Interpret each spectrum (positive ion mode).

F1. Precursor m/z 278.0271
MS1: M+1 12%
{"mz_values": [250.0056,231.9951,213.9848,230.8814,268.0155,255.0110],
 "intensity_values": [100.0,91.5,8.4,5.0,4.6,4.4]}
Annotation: Likely metal adduct ion. Elutes at 257 s. CE 35.

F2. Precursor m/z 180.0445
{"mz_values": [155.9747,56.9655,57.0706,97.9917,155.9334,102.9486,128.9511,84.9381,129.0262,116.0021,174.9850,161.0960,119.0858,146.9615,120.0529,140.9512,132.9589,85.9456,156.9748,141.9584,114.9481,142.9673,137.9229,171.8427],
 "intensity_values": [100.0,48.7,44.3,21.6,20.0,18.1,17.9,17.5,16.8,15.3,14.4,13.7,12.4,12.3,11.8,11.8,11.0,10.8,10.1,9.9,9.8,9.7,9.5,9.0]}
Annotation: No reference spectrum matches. Formula: undetermined. Elutes at 257 s. CE 35.

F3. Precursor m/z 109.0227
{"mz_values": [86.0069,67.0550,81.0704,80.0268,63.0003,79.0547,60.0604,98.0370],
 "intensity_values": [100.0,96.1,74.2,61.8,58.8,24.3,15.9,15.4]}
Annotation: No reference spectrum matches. Formula: undetermined. The spectrum may be mixed. Elutes at 258 s. CE 35.

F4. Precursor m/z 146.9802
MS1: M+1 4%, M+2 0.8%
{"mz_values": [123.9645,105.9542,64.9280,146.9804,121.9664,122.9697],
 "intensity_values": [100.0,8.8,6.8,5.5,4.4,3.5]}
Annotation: Likely inorganic or metal-containing ion. Elutes at 258 s. CE 35.

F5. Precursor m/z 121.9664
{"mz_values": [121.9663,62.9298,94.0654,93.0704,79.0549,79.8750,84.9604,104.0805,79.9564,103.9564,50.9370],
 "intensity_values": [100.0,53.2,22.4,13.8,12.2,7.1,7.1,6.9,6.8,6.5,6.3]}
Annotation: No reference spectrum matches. Formula: undetermined. The spectrum may be mixed. Elutes at 259 s. CE 35.

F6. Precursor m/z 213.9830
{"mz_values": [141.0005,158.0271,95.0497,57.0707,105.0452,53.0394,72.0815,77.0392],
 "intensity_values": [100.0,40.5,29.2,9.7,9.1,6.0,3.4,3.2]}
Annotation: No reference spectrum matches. Formula: undetermined. The spectrum may be mixed. Elutes at 259 s. CE 35.

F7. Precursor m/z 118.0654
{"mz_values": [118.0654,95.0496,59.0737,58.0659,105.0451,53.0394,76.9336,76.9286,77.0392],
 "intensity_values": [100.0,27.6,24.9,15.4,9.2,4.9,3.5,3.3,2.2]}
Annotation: The ion is C8H8N+. The spectrum may be mixed. Elutes at 259 s. CE 35.

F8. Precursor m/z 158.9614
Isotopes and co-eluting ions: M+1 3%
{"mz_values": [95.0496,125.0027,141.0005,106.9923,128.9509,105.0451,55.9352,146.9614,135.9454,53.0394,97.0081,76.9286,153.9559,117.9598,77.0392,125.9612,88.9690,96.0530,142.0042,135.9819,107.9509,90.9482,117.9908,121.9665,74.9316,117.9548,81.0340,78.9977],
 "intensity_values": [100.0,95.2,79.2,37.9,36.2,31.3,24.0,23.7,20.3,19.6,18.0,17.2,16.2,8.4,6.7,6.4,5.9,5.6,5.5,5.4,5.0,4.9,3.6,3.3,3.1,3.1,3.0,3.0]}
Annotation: Likely iron adduct ion: FeC3H5NO3+. A better scan would help confirm this. Elutes at 259 s. CE 35.

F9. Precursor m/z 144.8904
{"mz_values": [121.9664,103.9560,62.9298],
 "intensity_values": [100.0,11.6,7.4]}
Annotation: Likely inorganic or metal-containing ion. The spectrum may be mixed. Elutes at 260 s. CE 35.

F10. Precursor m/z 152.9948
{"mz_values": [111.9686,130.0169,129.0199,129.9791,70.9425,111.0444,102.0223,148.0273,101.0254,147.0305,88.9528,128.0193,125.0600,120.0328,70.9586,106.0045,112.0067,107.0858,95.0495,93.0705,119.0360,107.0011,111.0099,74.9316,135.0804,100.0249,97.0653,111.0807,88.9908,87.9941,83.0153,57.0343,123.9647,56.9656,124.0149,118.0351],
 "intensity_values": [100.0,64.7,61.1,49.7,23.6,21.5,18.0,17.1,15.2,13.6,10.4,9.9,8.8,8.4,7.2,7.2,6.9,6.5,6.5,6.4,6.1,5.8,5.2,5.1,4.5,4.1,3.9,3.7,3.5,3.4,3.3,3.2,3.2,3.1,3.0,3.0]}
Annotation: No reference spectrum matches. Formula: undetermined. The spectrum may be mixed. Elutes at 260 s. CE 35.

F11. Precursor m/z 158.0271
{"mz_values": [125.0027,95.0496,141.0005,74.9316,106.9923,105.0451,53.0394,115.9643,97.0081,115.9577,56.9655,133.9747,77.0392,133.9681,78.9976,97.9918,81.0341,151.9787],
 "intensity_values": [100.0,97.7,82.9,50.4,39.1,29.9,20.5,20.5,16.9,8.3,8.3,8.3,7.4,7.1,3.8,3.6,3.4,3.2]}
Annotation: The ion is C6H8NO2S+. Much of the strong signal is not assigned to this ion. The spectrum may be mixed. Elutes at 261 s. CE 35.

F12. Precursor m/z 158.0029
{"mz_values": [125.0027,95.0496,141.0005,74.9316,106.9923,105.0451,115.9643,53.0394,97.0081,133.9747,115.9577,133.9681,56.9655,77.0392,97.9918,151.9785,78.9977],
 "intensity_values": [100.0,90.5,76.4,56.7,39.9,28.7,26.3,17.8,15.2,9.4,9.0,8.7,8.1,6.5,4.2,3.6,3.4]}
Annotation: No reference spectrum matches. Formula: undetermined. The spectrum may be mixed. Elutes at 261 s. CE 35.

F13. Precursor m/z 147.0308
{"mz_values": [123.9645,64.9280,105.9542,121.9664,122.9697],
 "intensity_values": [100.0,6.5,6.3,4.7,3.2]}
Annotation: Likely inorganic or metal-containing ion. The spectrum may be mixed. Elutes at 261 s. CE 35.

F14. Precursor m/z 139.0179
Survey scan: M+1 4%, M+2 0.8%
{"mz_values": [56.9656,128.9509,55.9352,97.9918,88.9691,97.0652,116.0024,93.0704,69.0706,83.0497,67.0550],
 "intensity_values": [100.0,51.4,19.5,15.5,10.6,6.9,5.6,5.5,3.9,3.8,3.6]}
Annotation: Likely inorganic or metal-containing ion. A better scan would help confirm this. Elutes at 262 s. CE 35.

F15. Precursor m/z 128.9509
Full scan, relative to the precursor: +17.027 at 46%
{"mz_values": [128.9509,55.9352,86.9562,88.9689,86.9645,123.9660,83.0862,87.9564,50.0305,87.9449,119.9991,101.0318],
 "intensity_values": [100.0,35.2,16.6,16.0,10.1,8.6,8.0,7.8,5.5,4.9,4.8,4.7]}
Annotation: Likely inorganic or metal-containing ion. Elutes at 262 s. CE 35.

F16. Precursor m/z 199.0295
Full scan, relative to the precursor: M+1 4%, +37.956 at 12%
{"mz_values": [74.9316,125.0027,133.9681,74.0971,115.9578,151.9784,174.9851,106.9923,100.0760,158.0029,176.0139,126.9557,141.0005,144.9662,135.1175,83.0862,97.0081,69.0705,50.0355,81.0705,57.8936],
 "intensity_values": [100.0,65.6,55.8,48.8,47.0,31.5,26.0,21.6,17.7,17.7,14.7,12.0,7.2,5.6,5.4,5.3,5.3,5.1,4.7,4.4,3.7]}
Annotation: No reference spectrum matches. Formula: undetermined. Elutes at 263 s. CE 35.

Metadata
Mass spectrometer: Thermo Q Exactive HF hybrid Orbitrap
Run type: pooled QC
Run details: material: Phytoplankton
Study: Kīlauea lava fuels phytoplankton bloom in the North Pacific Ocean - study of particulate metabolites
